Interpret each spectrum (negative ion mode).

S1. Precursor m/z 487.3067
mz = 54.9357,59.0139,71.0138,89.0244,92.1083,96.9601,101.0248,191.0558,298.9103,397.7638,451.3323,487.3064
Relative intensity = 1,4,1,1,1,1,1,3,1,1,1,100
ion = -,C2H3O2-,C3H3O2-,C3H5O3-,-,-,C4H5O3-,C7H11O6-,-,-,-,precursor
Tentative composition C29H43O6-. Collision energy 27.5.

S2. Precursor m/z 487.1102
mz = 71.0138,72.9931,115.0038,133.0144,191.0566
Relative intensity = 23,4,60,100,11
ion = C3H3O2-,C2HO3-,C4H3O4-,C4H5O5-,C7H11O6-
Tentative composition C20H23O14-. Collision energy 27.5.

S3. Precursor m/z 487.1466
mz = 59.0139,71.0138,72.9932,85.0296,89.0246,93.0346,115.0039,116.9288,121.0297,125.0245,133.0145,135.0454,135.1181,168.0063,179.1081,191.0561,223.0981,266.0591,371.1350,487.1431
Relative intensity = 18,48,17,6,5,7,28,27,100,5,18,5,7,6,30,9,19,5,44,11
ion = C2H3O2-,C3H3O2-,C2HO3-,C4H5O2-,C3H5O3-,C6H5O-,C4H3O4-,-,C7H5O2-,C6H5O3-,C4H5O5-,C8H7O2-,C10H15-,-,C11H15O2-,C7H11O6-,C12H15O4-,-,C17H23O9-,precursor
Tentative composition C21H27O13-. Collision energy 27.5.

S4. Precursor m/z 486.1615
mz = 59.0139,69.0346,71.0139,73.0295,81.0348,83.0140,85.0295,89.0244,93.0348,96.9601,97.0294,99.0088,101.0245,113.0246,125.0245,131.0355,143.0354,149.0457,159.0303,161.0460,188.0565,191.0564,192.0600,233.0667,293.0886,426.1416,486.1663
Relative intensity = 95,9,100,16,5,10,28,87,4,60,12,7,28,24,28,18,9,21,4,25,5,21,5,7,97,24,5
ion = C2H3O2-,C4H5O-,C3H3O2-,C3H5O2-,C5H5O-,C4H3O2-,C4H5O2-,C3H5O3-,C6H5O-,-,C5H5O2-,C4H3O3-,C4H5O3-,C5H5O3-,C6H5O3-,C5H7O4-,C6H7O4-,C5H9O5-,C6H7O5-,C6H9O5-,C7H10NO5-,C7H11O6-,-,C9H13O7-,C11H17O9-,C19H24NO10- (loss of C2H4O2),precursor
Tentatively Vicianin, N#CC(OC1OC(COC2OCC(O)C(O)C2O)C(O)C(O)C1O)c1ccccc1 or a related isomer (C19H25NO10, [M+CH3COO]-). Collision energy 27.5.
Structure candidates for C19H25NO10 [M+CH3COO]-, most likely first: 35% Vicianin, N#CC(OC1OC(COC2OCC(O)C(O)C2O)C(O)C(O)C1O)c1ccccc1 | 4% N#CC(OC1OC(COC2OC(CO)C(O)C2O)C(O)C(O)C1O)c1ccccc1 (in silico) | 61% other

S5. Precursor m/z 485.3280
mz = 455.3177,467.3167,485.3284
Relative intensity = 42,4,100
ion = C29H43O4- (loss of CH2O),C30H43O4- (loss of H2O),precursor
Tentative composition C30H45O5-. Collision energy 27.5.

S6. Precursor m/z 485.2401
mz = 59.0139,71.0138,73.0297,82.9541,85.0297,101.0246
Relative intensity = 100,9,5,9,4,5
ion = C2H3O2-,C3H3O2-,C3H5O2-,-,C4H5O2-,C4H5O3-
Tentative composition C24H37O10-. Collision energy 27.5.

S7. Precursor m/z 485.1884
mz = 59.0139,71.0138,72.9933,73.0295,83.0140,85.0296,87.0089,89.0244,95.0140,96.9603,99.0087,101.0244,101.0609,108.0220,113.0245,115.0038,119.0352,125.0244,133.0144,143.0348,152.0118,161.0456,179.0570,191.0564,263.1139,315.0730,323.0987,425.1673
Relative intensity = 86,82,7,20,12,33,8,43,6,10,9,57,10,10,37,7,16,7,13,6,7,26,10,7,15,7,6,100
ion = C2H3O2-,C3H3O2-,C2HO3-,C3H5O2-,C4H3O2-,C4H5O2-,C3H3O3-,C3H5O3-,C5H3O2-,-,C4H3O3-,C4H5O3-,C5H9O2-,C6H4O2-•,C5H5O3-,C4H3O4-,C4H7O4-,C6H5O3-,C4H5O5-,C6H7O4-,-,C6H9O5-,C6H11O6-,C7H11O6-,C11H19O7-,-,C12H19O10-,C17H29O12- (loss of C2H4O2)
Likely formula C17H30O12 ([M+CH3COO]-, ion C19H33O14-). Collision energy 27.5.

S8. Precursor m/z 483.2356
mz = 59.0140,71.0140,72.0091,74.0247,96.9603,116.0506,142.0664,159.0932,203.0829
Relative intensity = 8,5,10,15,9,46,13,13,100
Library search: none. Formula: undetermined. Small ions: 159.0932 C10H11N2-, 142.0664 C10H8N-, 116.0506 C8H6N-, 74.0247 C2H4NO2-, 72.0091 C2H2NO2-, 59.0140 C2H3O2-. Collision energy 27.5.

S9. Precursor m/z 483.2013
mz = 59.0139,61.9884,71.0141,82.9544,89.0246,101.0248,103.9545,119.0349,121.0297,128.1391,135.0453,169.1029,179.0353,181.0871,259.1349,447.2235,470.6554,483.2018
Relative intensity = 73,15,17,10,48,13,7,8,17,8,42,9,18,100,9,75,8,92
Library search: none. Formula: undetermined. Small ions: 169.1029 C13H13-, 101.0248 C4H5O3-, 89.0246 C3H5O3-, 71.0141 C3H3O2-, 59.0139 C2H3O2-. Commonly read as 89.0246 (lactate), though other structures fit. Collision energy 27.5.

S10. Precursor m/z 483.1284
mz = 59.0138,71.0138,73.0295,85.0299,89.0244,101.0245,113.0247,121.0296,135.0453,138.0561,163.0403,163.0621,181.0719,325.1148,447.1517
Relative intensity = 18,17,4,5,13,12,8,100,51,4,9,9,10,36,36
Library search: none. Formula: undetermined. Precursor loses HCl to 447.1517. Small ions: 113.0247 C5H5O3-, 101.0245 C4H5O3-, 89.0244 C3H5O3-, 71.0138 C3H3O2-, 59.0138 C2H3O2-. Collision energy 27.5.

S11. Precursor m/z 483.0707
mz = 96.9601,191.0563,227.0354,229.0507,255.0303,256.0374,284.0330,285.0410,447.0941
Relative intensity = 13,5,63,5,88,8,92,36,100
ion = -,C7H11O6-,C13H7O4-,C13H9O4-,-,-,C15H8O6-•,C15H9O6-,C21H19O11- (loss of HCl)
Tentatively Kaempferol-3-O-glucoside, O=c1c(OC2OC(CO)C(O)C(O)C2O)c(-c2ccc(O)cc2)oc2cc(O)cc(O)c12 or a related isomer (C21H20O11, [M+Cl]-). Likely class: Flavonoids. Collision energy 27.5.
Structure candidates for C21H20O11 [M+Cl]-, most likely first: 52% Kaempferol-3-O-glucoside, O=c1c(OC2OC(CO)C(O)C(O)C2O)c(-c2ccc(O)cc2)oc2cc(O)cc(O)c12 | 6% O=c1c(OCC2OC(O)C(O)C(O)C2O)c(-c2ccc(O)cc2)oc2cc(O)cc(O)c12 | 5% O=c1c(OC2(O)COC(CO)C(O)C2O)c(-c2ccc(O)cc2)oc2cc(O)cc(O)c12 | 4% O=c1c(OC2C(O)OC(CO)C(O)C2O)c(-c2ccc(O)cc2)oc2cc(O)cc(O)c12 | 3% kaempferol 3-O-glucofuranoside, O=c1c(OC2OC(C(O)CO)C(O)C2O)c(-c2ccc(O)cc2)oc2cc(O)cc(O)c12 | 30% other

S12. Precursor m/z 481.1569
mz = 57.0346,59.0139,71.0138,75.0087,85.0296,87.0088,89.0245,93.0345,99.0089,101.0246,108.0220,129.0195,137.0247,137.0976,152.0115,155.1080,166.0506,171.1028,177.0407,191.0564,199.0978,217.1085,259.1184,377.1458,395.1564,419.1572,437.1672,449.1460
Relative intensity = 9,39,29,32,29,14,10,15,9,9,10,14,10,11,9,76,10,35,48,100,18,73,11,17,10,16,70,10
ion = C3H5O-,C2H3O2-,C3H3O2-,C2H3O3-,C4H5O2-,C3H3O3-,C3H5O3-,C6H5O-,C4H3O3-,C4H5O3-,C6H4O2-•,C5H5O4-,C7H5O3-,C9H13O-,-,C9H15O2-,-,C9H15O3-,C6H9O6-,C7H11O6-,C10H15O4-,C10H17O5-,C12H19O6-,C16H25O10-,C16H27O11- (loss of C3H2O3),C18H27O11- (loss of CH2O3),C18H29O12- (loss of CO2),-
Tentative composition C19H29O14-. Collision energy 27.5.

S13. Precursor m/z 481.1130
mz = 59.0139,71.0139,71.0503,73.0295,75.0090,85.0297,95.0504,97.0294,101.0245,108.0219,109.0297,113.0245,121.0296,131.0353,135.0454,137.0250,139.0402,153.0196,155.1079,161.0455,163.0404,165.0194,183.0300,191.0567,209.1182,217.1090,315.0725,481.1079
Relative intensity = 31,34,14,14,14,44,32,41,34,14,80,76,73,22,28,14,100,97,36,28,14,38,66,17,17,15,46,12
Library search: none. Candidate ion formulas, none certain: C25H21O10- 0.76. Top candidate: [M-H]- of C25H22O10. Under C25H21O10-: peaks explained: 315.0725 C13H15O9-, 191.0567 C7H11O6-, 183.0300 C8H7O5-, 165.0194 C8H5O4-, 163.0404 C9H7O3-, 161.0455 C6H9O5-, 153.0196 C7H5O4-, 139.0402 C7H7O3-, 137.0250 C7H5O3-, 135.0454 C8H7O2-, 131.0353 C5H7O4-, 121.0296 C7H5O2-, 113.0245 C5H5O3-, 109.0297 C6H5O2-, 101.0245 C4H5O3-, 97.0294 C5H5O2-, 95.0504 C6H7O-, 85.0297 C4H5O2-, 75.0090 C2H3O3-, 73.0295 C3H5O2-, 71.0503 C4H7O-, 71.0139 C3H3O2-, 59.0139 C2H3O2-. Collision energy 27.5.

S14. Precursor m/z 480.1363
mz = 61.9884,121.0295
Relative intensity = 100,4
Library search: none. Formula: undetermined. Collision energy 27.5.

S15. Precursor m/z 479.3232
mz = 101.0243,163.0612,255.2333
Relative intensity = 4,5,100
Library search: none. Candidate ion formulas, none certain: C24H47O9- 0.66; C25H43N4O5- 0.08. Under C24H47O9-: peaks explained: 255.2333 C16H31O2-, 163.0612 C6H11O5-, 101.0243 C4H5O3-. Collision energy 27.5.

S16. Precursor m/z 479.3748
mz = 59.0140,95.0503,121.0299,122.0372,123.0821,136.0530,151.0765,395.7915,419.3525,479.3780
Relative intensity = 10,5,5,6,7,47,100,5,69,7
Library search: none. Formula: undetermined. Small ions: 123.0821 C8H11O-, 59.0140 C2H3O2-. Collision energy 27.5.

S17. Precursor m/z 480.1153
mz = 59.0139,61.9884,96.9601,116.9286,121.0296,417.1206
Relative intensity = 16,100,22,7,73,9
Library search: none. Candidate ion formulas, none certain: C22H26NO7S2- 0.14. Small ions: 59.0139 C2H3O2-. Collision energy 27.5.

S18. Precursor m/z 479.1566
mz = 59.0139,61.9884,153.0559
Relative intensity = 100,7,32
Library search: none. Candidate ion formulas, none certain: C24H23N4O7- 0.36. Small ions: 153.0559 C8H9O3-, 59.0139 C2H3O2-. Collision energy 27.5.

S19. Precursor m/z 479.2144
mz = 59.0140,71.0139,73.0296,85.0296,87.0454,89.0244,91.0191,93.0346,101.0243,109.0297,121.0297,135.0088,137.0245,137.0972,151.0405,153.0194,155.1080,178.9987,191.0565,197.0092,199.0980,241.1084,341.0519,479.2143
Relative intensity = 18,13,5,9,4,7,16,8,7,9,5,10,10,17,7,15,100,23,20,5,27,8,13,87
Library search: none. Candidate ion formulas, none certain: C21H35O12- 0.48; C22H31N4O8- 0.09. Precursor loses C12H20O10 to 155.1080. Small ions: 155.1080 C9H15O2-, 137.0972 C9H13O-, 109.0297 C6H5O2-, 101.0243 C4H5O3-, 93.0346 C6H5O-, 89.0244 C3H5O3-, 85.0296 C4H5O2-, 71.0139 C3H3O2-, 59.0140 C2H3O2-. Collision energy 27.5.

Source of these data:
Species named by the depositors: Prunus persica
Acquired on: Q Exactive
Dataset: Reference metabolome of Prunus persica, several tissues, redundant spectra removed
